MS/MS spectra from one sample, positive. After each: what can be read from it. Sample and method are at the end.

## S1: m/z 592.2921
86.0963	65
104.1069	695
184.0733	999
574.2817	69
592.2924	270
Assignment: By mass alone: 104.1069 C5H14NO+, 86.0963 C5H12N+. Formula: undetermined. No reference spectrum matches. Eluted at 16.6 min.

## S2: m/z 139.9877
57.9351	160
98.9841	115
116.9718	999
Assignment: Reads as inorganic or metal-containing ion. Estimated probability 0.80. Eluted at 16.6 min.

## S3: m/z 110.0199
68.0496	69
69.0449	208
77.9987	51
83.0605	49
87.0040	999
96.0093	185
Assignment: Likely magnesium adduct ion: MgC2H4N3O+. A better scan would help confirm this. Estimated probability 0.90. Eluted at 16.6 min.

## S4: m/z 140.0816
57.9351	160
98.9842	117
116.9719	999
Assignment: Ion formula C6H10N3O+; adduct and structure open. A better scan would help confirm this. Some main peaks are unassigned, so the spectrum may be mixed. Eluted at 16.6 min.

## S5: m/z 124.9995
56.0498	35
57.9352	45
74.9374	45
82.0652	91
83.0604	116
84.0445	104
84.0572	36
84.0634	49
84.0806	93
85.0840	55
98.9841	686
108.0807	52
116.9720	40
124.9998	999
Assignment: Reads as inorganic or metal-containing ion. A better scan would help confirm this. Estimated probability 0.78. Eluted at 16.8 min.

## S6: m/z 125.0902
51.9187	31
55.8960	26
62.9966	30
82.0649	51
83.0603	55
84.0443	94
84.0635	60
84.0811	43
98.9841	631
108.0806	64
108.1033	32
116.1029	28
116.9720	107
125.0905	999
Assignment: Formula: undetermined. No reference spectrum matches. Eluted at 16.8 min.

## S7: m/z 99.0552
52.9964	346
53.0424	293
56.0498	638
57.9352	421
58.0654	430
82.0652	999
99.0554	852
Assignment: Best ion formula, uncertain: C4H7N2O+. A better scan would help confirm this. Eluted at 16.9 min.

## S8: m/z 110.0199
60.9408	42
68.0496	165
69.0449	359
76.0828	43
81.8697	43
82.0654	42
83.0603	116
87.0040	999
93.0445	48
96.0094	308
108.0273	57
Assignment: Likely magnesium adduct ion: MgC2H4N3O+. A better scan would help confirm this. Estimated probability 0.90. Eluted at 16.9 min.

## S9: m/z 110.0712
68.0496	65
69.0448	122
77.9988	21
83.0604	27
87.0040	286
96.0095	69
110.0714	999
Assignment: Best ion formula, uncertain: C5H8N3+. Eluted at 17.1 min.

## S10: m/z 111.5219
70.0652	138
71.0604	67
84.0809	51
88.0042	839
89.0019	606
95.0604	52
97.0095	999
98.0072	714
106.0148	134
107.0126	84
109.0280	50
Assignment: Formula: undetermined. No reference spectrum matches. Eluted at 17.1 min.

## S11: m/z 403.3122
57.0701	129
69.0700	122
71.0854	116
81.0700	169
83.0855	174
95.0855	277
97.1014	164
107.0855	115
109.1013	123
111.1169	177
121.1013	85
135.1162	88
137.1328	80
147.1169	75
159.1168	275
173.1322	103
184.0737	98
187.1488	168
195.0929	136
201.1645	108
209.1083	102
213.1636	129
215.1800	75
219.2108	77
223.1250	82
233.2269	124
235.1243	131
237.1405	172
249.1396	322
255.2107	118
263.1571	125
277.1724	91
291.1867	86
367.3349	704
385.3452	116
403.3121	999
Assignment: Neutral losses: HCl to 367.3349. By mass alone: 173.1322 C13H17+, 159.1168 C12H15+, 147.1169 C11H15+, 137.1328 C10H17+, 121.1013 C9H13+, 111.1169 C8H15+, 109.1013 C8H13+, 107.0855 C8H11+, 97.1014 C7H13+, 95.0855 C7H11+, 83.0855 C6H11+, 81.0700 C6H9+, 71.0854 C5H11+, 69.0700 C5H9+, 57.0701 C4H9+. Formula candidates: C27H44Cl+ 0.16. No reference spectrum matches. Eluted at 17.1 min.

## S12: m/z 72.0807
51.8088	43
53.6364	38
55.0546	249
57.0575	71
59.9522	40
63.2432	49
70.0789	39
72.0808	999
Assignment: Ion formula C4H10N+; adduct and structure open. Eluted at 17.2 min.

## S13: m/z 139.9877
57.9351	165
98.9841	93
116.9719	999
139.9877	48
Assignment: Reads as inorganic or metal-containing ion. A better scan would help confirm this. Estimated probability 0.78. Eluted at 17.2 min.

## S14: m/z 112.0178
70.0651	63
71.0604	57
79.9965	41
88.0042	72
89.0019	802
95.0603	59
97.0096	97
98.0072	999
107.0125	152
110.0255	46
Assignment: Formula: undetermined. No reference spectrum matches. Eluted at 17.2 min.

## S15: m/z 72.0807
55.0546	250	C4H7+ (loss of NH3)
55.0569	43
57.0576	156
72.0808	999	C4H10N+ (precursor)
Assignment: Ion C4H10N+, likely [M+H]+ of C4H9N; structure open. Estimated probability 0.86. Eluted at 17.3 min.

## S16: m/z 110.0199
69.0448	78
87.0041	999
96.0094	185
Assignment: Likely magnesium adduct ion: MgC2H4N3O+. A better scan would help confirm this. Estimated probability 0.90. Eluted at 17.3 min.

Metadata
Organism or sample type: Homo sapiens
Material: serum
Method: LC-MS/MS positive, data-dependent MS2 setting IE1
Study: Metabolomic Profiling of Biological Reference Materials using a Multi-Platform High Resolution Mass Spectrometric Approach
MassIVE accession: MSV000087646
